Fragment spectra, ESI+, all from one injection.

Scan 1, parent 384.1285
vs, > 50 %: m/z 303.124; 321.099 [C16H17O7+ (CH5NO2 lost)]; 331.119; 349.093 [C17H17O8+ (H2O + NH3 lost)]; 349.130; 366.117; 367.105 [C17H19O9+ (NH3 lost)]; 367.144
s, 20–50 %: m/z 201.091 [C13H13O2+ (C4H9NO7 lost)]; 231.100; 243.101; 257.117; 285.112; 303.088 [C16H15O6+ (CH7NO3 lost)]; 313.108; 320.114 [C16H18NO6+ (CH2O2 + H2O lost)]; 321.137; 331.082 [C17H15O7+ (2 H2O + NH3 lost)]; 338.122; 348.108 [C17H18NO7+ (2 H2O lost)]; 366.161; 384.130 [precursor]
What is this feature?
Ion formula probably C17H22NO9+. (p = 0.85). RT 2.7 min.

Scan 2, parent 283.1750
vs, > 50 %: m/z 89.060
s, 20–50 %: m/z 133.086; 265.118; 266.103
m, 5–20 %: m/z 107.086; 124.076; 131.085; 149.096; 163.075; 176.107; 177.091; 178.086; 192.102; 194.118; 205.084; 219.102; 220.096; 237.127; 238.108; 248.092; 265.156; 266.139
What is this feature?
By mass alone: 149.096 C10H13O+, 133.086 C6H13O3+, 124.076 C7H10NO+, 107.086 C8H11+, 89.060 C4H9O2+. Commonly read as 133.086 (polyethylene glycol unit), 89.060 (polyethylene glycol unit), though other structures fit. No formula scored well. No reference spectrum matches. RT 2.7 min.

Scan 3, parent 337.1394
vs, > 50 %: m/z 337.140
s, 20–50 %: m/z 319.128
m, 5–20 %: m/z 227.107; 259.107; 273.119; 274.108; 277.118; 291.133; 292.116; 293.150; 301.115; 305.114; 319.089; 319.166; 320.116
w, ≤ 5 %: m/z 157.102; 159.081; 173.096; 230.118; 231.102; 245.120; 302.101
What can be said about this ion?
Ion formula probably C16H21N2O6+. This scan alone may not settle the call. RT 2.7 min.

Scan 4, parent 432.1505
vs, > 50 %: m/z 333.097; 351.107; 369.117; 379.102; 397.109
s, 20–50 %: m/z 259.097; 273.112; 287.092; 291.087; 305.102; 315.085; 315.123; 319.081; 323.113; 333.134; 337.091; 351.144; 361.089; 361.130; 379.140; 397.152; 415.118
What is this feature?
Ion C18H26NO11+, likely [M+NH4]+ of C18H22O11; structure open. RT 2.9 min.

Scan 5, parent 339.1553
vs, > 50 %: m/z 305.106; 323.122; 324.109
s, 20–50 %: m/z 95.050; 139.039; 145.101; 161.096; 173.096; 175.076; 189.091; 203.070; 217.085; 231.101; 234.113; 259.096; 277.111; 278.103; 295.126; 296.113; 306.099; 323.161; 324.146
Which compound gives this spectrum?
Ion formula C16H23N2O6+; adduct and structure open. This scan alone may not settle the call. RT 2.8 min.

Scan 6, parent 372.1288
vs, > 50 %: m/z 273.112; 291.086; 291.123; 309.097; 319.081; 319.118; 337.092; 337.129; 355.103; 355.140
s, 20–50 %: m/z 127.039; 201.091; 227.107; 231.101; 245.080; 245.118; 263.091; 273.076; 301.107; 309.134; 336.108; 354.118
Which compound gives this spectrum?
Ion formula C16H22NO9+; adduct and structure open. RT 2.7 min.

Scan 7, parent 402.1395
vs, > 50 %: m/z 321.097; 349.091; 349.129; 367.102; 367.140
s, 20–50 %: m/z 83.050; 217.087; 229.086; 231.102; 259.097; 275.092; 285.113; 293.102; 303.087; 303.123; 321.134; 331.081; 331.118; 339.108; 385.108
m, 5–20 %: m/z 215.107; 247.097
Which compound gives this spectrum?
Ion C17H24NO10+, likely [M+NH4]+ of C17H20O10; structure open. RT 2.8 min.

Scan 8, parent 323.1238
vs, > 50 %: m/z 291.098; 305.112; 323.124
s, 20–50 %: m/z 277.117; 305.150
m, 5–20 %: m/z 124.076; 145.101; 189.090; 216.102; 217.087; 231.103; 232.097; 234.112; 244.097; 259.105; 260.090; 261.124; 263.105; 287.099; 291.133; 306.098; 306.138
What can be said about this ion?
Ion formula C15H19N2O6+; adduct and structure open. RT 2.8 min.

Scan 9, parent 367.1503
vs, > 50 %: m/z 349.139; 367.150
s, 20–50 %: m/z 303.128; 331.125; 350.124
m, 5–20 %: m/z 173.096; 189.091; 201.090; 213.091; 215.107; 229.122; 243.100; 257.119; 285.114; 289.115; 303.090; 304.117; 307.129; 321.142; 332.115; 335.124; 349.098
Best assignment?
Ion formula C17H23N2O7+; adduct and structure open. This scan alone may not settle the call. RT 2.9 min.

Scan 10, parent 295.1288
vs, > 50 %: m/z 295.130 [precursor]
s, 20–50 %: m/z 277.119 [C14H17N2O4+ (H2O lost)]
m, 5–20 %: m/z 120.081 [C8H10N+ (C6H9NO5 lost)]; 124.076 [C7H10NO+ (C7H9NO4 lost)]; 147.081 [C10H11O+ (C4H8N2O4 lost)]; 150.078; 161.096 [C11H13O+ (C3H6N2O4 lost)]; 166.086 [C9H12NO2+ (C5H7NO3 lost)]; 189.090; 204.102 [C12H14NO2+ (C2H5NO3 lost)]; 231.114 [C13H15N2O2+ (CH2O2 + H2O lost)]; 232.097 [C13H14NO3+ (CH5NO2 lost)]; 233.131; 235.110; 249.123; 250.106; 250.144; 259.106; 263.103 [C13H15N2O4+ (CH4O lost)]; 277.082; 277.155; 278.103 [C14H16NO5+ (NH3 lost)]
Annotation?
[M+H]+ of C14H18N2O5; a weak lead is NC(=O)CCC(NC(Cc1ccccc1)C(=O)O)C(=O)O or something close to it. (p = 0.52). RT 2.7 min.
Possible structures for C14H18N2O5 [M+H]+ (probability): NC(=O)CCC(NC(Cc1ccccc1)C(=O)O)C(=O)O: 0.10 | Glutamylphenylalanine, NC(CCC(=O)NC(Cc1ccccc1)C(=O)O)C(=O)O: 0.03 | something else: 0.87

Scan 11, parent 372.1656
vs, > 50 %: m/z 291.087 [C15H15O6+ (C2H11NO2 lost)]; 291.123; 309.097 [C15H17O7+ (C2H9NO lost)]; 319.118 [C17H19O6+ (2 H2O + NH3 lost)]; 337.092; 337.129 [C17H21O7+ (H2O + NH3 lost)]; 355.103; 355.140 [C17H23O8+ (NH3 lost)]
s, 20–50 %: m/z 201.091 [C13H13O2+ (C4H13NO6 lost)]; 217.086; 227.107 [C15H15O2+ (C2H11NO6 lost)]; 231.101 [C14H15O3+ (C3H11NO5 lost)]; 245.080; 245.118 [C15H17O3+ (C2H9NO5 lost)]; 263.092 [C14H15O5+ (C3H11NO3 lost)]; 273.112 [C16H17O4+ (CH9NO4 lost)]; 301.108 [C17H17O5+ (H9NO3 lost)]; 308.112; 309.135 [C16H21O6+ (CH5NO2 lost)]; 319.082; 336.109; 354.118
Best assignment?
Ion C17H26NO8+, likely [M+NH4]+ of C17H22O8; structure open. (p = 0.97). RT 2.8 min.

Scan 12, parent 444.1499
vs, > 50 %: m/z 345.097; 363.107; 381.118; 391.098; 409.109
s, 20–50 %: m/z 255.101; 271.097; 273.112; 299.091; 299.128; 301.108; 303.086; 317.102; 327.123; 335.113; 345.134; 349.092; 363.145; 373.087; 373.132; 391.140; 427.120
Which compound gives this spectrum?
Ion C19H26NO11+, likely [M+NH4]+ of C19H22O11; structure open. RT 2.7 min.

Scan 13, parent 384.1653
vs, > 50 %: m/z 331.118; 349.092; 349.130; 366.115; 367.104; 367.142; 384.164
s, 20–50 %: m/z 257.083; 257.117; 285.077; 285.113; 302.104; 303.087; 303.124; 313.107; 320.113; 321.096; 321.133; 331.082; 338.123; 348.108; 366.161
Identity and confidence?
Losses from the precursor: H2O + NH3 to 349.130. No formula scored well. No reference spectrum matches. RT 2.9 min.

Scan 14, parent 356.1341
vs, > 50 %: m/z 321.099 [C16H17O7+ (H2O + NH3 lost)]; 338.125 [C16H20NO7+ (H2O lost)]; 339.107; 356.136 [precursor]
s, 20–50 %: m/z 85.029 [C4H5O2+]; 99.045 [C5H7O2+]; 111.044 [C6H7O2+]; 229.087 [C14H13O3+ (C2H9NO5 lost)]; 231.102 [C14H15O3+ (C2H7NO5 lost)]; 247.095; 275.092 [C15H15O5+ (CH7NO3 lost)]; 275.128; 278.104 [C14H16NO5+ (C2H6O3 lost)]; 285.113; 292.083 [C14H14NO6+ (C2H8O2 lost)]; 292.119 [C15H18NO5+ (CH2O2 + H2O lost)]; 293.104; 303.091; 303.118; 320.115 [C16H18NO6+ (2 H2O lost)]; 321.135; 339.154
Which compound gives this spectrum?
Ion formula probably C16H22NO8+. (p = 0.75). RT 2.6 min.

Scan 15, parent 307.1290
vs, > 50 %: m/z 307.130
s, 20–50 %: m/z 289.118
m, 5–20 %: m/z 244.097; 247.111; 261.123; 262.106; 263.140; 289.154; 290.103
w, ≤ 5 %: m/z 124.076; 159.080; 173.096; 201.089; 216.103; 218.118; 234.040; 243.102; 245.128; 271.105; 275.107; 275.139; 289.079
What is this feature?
Ion formula probably C15H19N2O5+. RT 2.8 min.

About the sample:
Source given for the study: environmental samples
Instrument: Q Exactive
Preparation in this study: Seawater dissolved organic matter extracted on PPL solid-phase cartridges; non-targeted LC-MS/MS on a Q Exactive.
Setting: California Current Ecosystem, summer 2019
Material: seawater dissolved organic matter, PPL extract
Extract: PPL solid-phase extraction
Dataset: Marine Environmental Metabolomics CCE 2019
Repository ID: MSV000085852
